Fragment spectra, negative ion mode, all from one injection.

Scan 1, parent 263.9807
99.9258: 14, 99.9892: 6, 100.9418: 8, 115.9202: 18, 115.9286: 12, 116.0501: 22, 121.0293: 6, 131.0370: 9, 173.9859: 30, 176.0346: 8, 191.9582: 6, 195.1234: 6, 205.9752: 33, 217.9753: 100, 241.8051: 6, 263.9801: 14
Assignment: Reads as inorganic or metal-containing ion. (p = 0.65).

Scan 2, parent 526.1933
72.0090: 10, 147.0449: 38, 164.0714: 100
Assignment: Fragments with one fitting formula: 72.0090 C2H2NO2-.

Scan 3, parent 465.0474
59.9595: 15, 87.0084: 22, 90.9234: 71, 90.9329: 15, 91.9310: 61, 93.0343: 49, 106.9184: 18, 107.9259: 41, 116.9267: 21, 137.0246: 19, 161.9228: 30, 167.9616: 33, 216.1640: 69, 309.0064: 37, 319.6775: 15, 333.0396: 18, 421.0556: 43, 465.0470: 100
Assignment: Fragments with one fitting formula: 93.0343 C6H5O-, 87.0084 C3H3O3-. Commonly read as 93.0343 (phenolate), though other structures fit.

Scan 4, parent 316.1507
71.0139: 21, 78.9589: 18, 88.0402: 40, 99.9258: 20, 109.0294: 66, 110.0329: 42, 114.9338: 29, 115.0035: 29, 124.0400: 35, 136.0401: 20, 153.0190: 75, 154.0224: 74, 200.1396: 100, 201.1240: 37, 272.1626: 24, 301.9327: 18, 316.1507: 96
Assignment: Formula candidates: C13H22N3O6- 0.82. Top candidate: [M-H]- of C13H23N3O6. Under C13H22N3O6-: assigned ions: 200.1396 C9H18N3O2-, 153.0190 C7H5O4-.

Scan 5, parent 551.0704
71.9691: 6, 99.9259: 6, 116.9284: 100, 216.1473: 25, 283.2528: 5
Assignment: Reads as inorganic or metal-containing ion. (p = 0.65).

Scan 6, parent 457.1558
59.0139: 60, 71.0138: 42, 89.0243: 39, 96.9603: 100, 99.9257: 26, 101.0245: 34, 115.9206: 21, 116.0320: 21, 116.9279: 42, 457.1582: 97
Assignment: Fragments with one fitting formula: 101.0245 C4H5O3-, 89.0243 C3H5O3-, 71.0138 C3H3O2-, 59.0139 C2H3O2-. Commonly read as 89.0243 (lactate), though other structures fit.

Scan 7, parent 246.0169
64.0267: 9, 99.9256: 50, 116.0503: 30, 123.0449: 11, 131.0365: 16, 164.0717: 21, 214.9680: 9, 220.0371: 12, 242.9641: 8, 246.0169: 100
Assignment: Fragments with one fitting formula: 123.0449 C7H7O2-.

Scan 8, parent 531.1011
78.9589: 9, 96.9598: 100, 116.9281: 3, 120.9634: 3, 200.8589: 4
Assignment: Reads as inorganic or metal-containing ion. (p = 0.80).
